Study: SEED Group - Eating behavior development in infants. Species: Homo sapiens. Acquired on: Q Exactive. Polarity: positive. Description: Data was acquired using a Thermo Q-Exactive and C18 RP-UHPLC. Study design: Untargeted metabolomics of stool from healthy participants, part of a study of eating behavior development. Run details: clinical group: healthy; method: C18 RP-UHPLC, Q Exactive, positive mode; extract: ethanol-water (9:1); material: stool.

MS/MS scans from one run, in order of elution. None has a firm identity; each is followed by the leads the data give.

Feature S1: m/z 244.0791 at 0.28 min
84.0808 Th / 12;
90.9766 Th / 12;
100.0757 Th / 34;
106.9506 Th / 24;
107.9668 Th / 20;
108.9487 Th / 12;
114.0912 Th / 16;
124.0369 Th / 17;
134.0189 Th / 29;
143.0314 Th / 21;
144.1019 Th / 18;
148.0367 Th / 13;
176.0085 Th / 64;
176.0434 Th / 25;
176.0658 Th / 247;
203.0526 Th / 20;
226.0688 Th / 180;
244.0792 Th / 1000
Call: Ion C8H15NNaO6+, likely [M+Na]+ of C8H15NO6; structure open. Likely class: Organooxygen compounds. Estimated probability 0.95.
Peak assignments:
  84.0808 = C5H10N+ (loss of C3H5NaO6)
  100.0757 = C5H10NO+ (loss of C3H5NaO5)
  114.0912 = C6H12NO+ (loss of C2H3NaO5)
  124.0369 = C4H7NNaO2+ (loss of C4H8O4)
  143.0314 = C4H8NaO4+ (loss of C4H7NO2)
  203.0526 = C6H12NaO6+ (loss of C2H3N)
  226.0688 = C8H13NNaO5+ (loss of H2O)
  244.0792 = C8H15NNaO6+ (precursor)
Ranked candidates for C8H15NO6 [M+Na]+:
  N-Acetyl-D-Mannosamine, CC(=O)NC(C=O)C(O)C(O)C(O)CO 30%
  N-acetylglucosamine, CC(=O)NC1C(O)OC(CO)C(O)C1O 7%
  not listed 63%

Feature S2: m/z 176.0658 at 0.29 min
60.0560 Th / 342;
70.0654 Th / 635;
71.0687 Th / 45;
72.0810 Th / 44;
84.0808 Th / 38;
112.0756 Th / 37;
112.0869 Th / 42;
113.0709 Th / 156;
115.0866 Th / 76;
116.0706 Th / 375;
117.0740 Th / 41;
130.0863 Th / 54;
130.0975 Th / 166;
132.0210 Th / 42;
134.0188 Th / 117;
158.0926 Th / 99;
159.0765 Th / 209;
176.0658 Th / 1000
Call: Losses from the precursor: C3H6 to 134.0188. By mass alone: 113.0709 C5H9N2O+. Formula candidates: C5H10N3O4+ 0.09.

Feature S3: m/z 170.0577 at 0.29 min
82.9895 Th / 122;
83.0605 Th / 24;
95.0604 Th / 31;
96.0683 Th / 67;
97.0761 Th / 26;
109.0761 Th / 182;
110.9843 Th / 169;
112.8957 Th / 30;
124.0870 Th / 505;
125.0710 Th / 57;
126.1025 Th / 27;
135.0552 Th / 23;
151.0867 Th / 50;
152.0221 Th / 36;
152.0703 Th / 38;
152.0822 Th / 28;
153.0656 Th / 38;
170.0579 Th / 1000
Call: Ion formula C6H13KNO2+; adduct and structure open. Another ion of the same compound would help confirm this.

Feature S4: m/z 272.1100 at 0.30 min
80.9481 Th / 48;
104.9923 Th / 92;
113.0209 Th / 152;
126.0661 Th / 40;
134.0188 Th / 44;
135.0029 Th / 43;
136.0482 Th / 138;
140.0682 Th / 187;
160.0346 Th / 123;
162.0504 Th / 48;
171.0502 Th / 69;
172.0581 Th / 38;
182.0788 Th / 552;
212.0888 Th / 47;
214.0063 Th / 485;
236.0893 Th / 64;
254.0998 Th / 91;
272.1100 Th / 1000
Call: Ion C10H19NNaO6+, likely [M+Na]+ of C10H19NO6; structure open. Estimated probability 0.76.
Peak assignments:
  113.0209 = C3H6NaO3+ (loss of C7H13NO3)
  140.0682 = C5H11NNaO2+ (loss of C5H8O4)
  172.0581 = C5H11NNaO4+ (loss of C5H8O2)
  182.0788 = C7H13NNaO3+ (loss of C3H6O3)
  212.0888 = C8H15NNaO4+ (loss of C2H4O2)
  254.0998 = C10H17NNaO5+ (loss of H2O)
  272.1100 = C10H19NNaO6+ (precursor)

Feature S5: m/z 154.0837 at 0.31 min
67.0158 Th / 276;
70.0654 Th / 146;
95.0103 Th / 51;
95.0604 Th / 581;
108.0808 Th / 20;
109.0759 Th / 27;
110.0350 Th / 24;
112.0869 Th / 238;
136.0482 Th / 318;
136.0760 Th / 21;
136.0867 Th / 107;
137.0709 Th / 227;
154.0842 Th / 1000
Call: Ion formula probably C6H13NNaO2+. This scan alone may not settle the call.

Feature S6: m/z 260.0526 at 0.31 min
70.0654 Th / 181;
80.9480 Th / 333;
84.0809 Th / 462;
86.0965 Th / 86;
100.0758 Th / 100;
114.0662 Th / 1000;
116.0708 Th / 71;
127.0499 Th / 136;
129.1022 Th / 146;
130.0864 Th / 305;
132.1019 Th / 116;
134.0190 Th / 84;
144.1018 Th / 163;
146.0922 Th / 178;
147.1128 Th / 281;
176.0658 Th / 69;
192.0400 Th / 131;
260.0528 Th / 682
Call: Reads as inorganic or metal-containing ion. This scan alone may not settle the call. Estimated probability 0.78.

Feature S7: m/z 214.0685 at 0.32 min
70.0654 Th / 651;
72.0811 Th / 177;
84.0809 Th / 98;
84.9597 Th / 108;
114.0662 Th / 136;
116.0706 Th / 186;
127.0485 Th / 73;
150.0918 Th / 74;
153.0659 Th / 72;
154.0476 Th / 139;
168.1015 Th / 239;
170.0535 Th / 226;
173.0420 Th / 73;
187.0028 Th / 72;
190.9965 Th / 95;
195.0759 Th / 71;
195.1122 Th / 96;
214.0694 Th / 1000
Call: Ion formula probably C7H13NNaO5+. This scan alone may not settle the call.

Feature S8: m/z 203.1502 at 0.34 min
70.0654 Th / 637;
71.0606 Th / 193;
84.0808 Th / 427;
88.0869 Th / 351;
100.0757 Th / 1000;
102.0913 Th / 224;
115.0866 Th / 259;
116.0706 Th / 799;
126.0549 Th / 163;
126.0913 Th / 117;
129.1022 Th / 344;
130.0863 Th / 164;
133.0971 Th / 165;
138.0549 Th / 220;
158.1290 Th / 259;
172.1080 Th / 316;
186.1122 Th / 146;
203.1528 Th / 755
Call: Losses from the precursor: CH5N to 172.1080, CH3NO to 158.1290. Formula candidates: C8H19N4O2+ 0.55. Top candidate: [M+H]+ of C8H18N4O2. Under C8H19N4O2+: main product ions: 172.1080 C7H14N3O2+, 158.1290 C7H16N3O+, 130.0863 C6H12NO2+, 129.1022 C6H13N2O+, 126.0913 C7H12NO+, 116.0706 C5H10NO2+, 115.0866 C5H11N2O+, 102.0913 C5H12NO+, 100.0757 C5H10NO+, 88.0869 C3H10N3+, 84.0808 C5H10N+, 71.0606 C3H7N2+, 70.0654 C4H8N+. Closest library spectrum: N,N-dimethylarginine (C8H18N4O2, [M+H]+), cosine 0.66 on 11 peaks; too weak to name it. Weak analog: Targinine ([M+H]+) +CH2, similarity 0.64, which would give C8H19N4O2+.

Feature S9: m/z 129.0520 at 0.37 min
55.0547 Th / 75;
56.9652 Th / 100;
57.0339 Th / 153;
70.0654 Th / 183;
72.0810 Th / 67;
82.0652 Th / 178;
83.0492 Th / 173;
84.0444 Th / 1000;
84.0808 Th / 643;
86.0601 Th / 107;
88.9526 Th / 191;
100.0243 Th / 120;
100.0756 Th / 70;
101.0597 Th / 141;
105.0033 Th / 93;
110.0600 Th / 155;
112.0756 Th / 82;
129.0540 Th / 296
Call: By mass alone: 84.0444 C4H6NO+, 57.0339 C3H5O+.

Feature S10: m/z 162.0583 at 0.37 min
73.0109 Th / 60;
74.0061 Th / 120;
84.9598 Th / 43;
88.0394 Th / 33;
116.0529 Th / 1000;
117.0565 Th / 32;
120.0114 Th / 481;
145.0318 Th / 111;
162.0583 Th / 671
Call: Tentatively S-allyl-L-cysteine, C=CCSCC(N)C(=O)O (C6H11NO2S, [M+H]+). Likely class: Carboxylic acids and derivatives. Estimated probability 0.58.
Peak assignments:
  73.0109 = C3H5S+ (loss of C3H7NO2)
  74.0061 = C2H4NS+ (loss of C4H8O2)
  116.0529 = C5H10NS+ (loss of CH2O2)
  120.0114 = C3H6NO2S+ (loss of C3H6)
  145.0318 = C6H9O2S+ (loss of NH3)
  162.0583 = C6H12NO2S+ (precursor)
Ranked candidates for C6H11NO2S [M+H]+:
  S-allyl-L-cysteine, C=CCSCC(N)C(=O)O 58%
  6-methylthiomorpholine-3-carboxylic acid, CC1CNC(C(=O)O)CS1 5%
  5-methylthiomorpholine-3-carboxylic acid, CC1CSCC(C(=O)O)N1 3%
  not listed 34%

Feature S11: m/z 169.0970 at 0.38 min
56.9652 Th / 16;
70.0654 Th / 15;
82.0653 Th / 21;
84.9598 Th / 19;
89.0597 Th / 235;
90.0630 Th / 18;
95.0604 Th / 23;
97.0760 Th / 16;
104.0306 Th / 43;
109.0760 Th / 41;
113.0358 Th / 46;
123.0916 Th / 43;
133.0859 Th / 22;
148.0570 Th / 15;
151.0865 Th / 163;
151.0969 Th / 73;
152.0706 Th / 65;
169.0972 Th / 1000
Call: Ion C8H13N2O2+, likely [M+H]+ of C8H12N2O2; structure open. Estimated probability 0.74.
Peak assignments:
  70.0654 = C4H8N+ (loss of C4H5NO2)
  82.0653 = C5H8N+ (loss of C3H5NO2)
  95.0604 = C5H7N2+ (loss of C3H6O2)
  97.0760 = C5H9N2+ (loss of C3H4O2)
  109.0760 = C6H9N2+ (loss of C2H4O2)
  123.0916 = C7H11N2+ (loss of CH2O2)
  151.0865 = C8H11N2O+ (loss of H2O)
  152.0706 = C8H10NO2+ (loss of NH3)
  169.0972 = C8H13N2O2+ (precursor)

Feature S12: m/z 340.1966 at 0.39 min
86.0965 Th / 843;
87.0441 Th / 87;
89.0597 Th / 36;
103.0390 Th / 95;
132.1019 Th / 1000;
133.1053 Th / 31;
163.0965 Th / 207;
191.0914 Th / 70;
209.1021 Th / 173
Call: Ion formula probably C14H30NO8+. Estimated probability 0.66.
Peak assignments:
  86.0965 = C5H12N+
  87.0441 = C4H7O2+
  103.0390 = C4H7O3+
  132.1019 = C6H14NO2+
  163.0965 = C7H15O4+ (loss of C7H15NO4)
  191.0914 = C8H15O5+ (loss of C6H15NO3)
  209.1021 = C8H17O6+ (loss of C6H13NO2)

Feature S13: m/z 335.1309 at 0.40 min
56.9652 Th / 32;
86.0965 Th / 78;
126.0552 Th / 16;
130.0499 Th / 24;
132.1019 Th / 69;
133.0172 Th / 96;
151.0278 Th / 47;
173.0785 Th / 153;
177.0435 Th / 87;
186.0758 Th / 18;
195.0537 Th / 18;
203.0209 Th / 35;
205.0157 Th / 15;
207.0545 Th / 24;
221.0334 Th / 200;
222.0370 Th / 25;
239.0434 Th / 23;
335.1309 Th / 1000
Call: Probably not a sample metabolite as such: calcium adduct ion, CaC12H27N2O4S+. Estimated probability 0.53.

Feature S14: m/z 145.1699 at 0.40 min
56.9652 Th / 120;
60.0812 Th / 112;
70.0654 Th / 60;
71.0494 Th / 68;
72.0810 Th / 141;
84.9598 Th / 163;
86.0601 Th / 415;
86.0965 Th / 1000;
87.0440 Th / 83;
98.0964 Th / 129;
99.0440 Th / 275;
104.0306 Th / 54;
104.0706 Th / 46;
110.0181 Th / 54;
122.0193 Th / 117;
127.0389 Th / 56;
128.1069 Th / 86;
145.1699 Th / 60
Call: Ion formula probably C8H21N2+. Estimated probability 0.76.
Peak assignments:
  60.0812 = C3H10N+ (loss of C5H11N)
  70.0654 = C4H8N+ (loss of C4H13N)
  72.0810 = C4H10N+ (loss of C4H11N)
  86.0965 = C5H12N+ (loss of C3H9N)
  145.1699 = C8H21N2+ (precursor)

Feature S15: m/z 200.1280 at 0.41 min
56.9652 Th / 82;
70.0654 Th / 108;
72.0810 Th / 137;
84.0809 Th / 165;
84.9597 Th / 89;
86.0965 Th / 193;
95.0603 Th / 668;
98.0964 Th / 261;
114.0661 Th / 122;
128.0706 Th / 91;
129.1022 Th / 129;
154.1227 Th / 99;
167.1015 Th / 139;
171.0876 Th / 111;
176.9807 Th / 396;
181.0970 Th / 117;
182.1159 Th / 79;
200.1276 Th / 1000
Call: Ion C10H18NO3+, likely [M+H]+ of C10H17NO3; structure open.
